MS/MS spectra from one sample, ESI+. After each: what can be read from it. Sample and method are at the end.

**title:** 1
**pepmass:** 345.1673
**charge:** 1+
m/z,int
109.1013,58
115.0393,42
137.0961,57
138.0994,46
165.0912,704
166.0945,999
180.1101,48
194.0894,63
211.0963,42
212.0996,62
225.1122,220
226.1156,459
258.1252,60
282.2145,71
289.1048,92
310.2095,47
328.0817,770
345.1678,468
Ion formula C18H26NaO5+; adduct and structure open. This ion alone may not settle the call. Elutes at 10.1 min.

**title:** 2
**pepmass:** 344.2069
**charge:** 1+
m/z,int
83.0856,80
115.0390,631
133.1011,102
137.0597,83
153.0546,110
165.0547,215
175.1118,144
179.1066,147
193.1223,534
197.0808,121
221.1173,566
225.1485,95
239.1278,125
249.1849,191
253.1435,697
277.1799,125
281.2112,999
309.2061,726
C17H30NO6+; most likely C17H26O6 as [M+NH4]+. No structure assigned. Estimated probability 0.84. Elutes at 10.2 min.
Annotated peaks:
  253.1435 C14H21O4+ (loss of C3H9NO2)
  249.1849 C16H25O2+ (loss of CH5NO4)
  239.1278 C13H19O4+
  225.1485 C13H21O3+
  197.0808 C10H13O4+
  193.1223 C12H17O2+
  179.1066 C11H15O2+
  175.1118 C12H15O+
  165.0547 C9H9O3+
  153.0546 C8H9O3+
  137.0597 C8H9O2+
  133.1011 C10H13+
  115.0390 C5H7O3+
  83.0856 C6H11+

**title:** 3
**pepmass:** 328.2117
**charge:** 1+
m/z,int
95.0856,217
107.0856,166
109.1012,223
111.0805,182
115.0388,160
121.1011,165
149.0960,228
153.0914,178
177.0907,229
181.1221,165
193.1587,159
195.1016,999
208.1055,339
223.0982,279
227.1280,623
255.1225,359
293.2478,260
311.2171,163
Ion formula probably C17H30NO5+. Estimated probability 0.80. Elutes at 10.2 min.
Annotated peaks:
  255.1225 C13H19O5+ (loss of C4H11N)
  227.1280 C12H19O4+
  195.1016 C11H15O3+
  193.1587 C13H21O+
  181.1221 C11H17O2+
  177.0907 C11H13O2+
  153.0914 C9H13O2+
  149.0960 C10H13O+
  121.1011 C9H13+
  115.0388 C5H7O3+
  111.0805 C7H11O+
  109.1012 C8H13+
  107.0856 C8H11+
  95.0856 C7H11+

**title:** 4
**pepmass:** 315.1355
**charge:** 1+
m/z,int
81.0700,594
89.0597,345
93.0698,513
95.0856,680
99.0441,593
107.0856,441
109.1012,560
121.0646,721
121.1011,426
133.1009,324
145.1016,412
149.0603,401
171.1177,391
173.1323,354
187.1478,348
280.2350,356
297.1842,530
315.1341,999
Ion formula probably C17H24KO3+. This ion alone may not settle the call. Estimated probability 0.90. Elutes at 10.3 min.
Annotated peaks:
  315.1341 precursor
  187.1478 C14H19+
  173.1323 C13H17+
  171.1177 C13H15+
  149.0603 C9H9O2+
  145.1016 C11H13+
  133.1009 C10H13+
  121.1011 C9H13+
  121.0646 C8H9O+
  109.1012 C8H13+
  107.0856 C8H11+
  99.0441 C5H7O2+
  95.0856 C7H11+
  93.0698 C7H9+
  81.0700 C6H9+

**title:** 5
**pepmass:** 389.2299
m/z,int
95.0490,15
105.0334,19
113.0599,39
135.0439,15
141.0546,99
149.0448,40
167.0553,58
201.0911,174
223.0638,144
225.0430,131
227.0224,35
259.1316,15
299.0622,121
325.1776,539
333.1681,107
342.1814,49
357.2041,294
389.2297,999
Ion formula probably C21H34NaO5+. Estimated probability 0.59. Elutes at 10.4 min.
Annotated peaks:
  389.2297 precursor
  357.2041 C20H30NaO4+ (loss of CH4O)
  333.1681 C17H26NaO5+ (loss of C4H8)
  201.0911 C13H13O2+
  149.0448 C5H9O5+
  141.0546 C7H9O3+
  113.0599 C6H9O2+

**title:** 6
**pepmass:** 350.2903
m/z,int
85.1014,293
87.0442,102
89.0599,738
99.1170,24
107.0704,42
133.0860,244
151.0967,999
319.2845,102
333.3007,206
Ion formula probably C18H40NO5+. Estimated probability 0.66. Elutes at 10.8 min.
Annotated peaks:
  151.0967 C6H15O4+
  107.0704 C4H11O3+
  87.0442 C4H7O2+
  85.1014 C6H13+

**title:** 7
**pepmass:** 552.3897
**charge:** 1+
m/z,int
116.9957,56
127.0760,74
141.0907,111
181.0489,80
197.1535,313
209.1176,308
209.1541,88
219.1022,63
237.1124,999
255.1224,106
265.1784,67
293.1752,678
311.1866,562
C31H54NO7+; most likely C31H50O7 as [M+NH4]+. No structure assigned. Estimated probability 0.74. Elutes at 10.9 min.
Annotated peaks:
  293.1752 C17H25O4+
  255.1224 C13H19O5+
  237.1124 C13H17O4+
  219.1022 C13H15O3+
  209.1541 C13H21O2+
  209.1176 C12H17O3+
  197.1535 C12H21O2+
  181.0489 C9H9O4+
  141.0907 C8H13O2+
  127.0760 C7H11O2+

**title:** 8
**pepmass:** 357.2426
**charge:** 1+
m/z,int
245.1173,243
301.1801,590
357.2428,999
C23H33O3+; most likely C23H32O3 as [M+H]+. No structure assigned. Estimated probability 0.70. Elutes at 10.9 min.
Annotated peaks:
  357.2428 precursor
  301.1801 C19H25O3+ (loss of C4H8)
  245.1173 C15H17O3+

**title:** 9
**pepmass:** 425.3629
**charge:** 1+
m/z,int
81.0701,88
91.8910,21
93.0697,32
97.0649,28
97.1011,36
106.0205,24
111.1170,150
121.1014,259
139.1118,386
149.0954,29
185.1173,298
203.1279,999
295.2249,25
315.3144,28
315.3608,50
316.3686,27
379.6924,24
C26H49O4+; most likely C26H48O4 as [M+H]+. No structure assigned. Class: Fatty Acyls. Estimated probability 0.88. Elutes at 11.6 min.
Annotated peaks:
  203.1279 C10H19O4+
  185.1173 C10H17O3+
  139.1118 C9H15O+
  121.1014 C9H13+
  111.1170 C8H15+
  81.0701 C6H9+

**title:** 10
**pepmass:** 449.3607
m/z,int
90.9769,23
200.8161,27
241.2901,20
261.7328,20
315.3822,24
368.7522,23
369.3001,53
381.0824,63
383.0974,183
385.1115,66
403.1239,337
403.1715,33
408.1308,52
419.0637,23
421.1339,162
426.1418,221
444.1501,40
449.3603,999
Ion formula C26H50NaO4+; adduct and structure open. This ion alone may not settle the call. Elutes at 13.0 min.

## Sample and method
Source given for the study: Ocean Environmental Samples
Instrument: Q Exactive
This injection: method: Q Exactive LC-MS
Data set: 220420 PlumesBlooms EnvMetabOrbi
Repository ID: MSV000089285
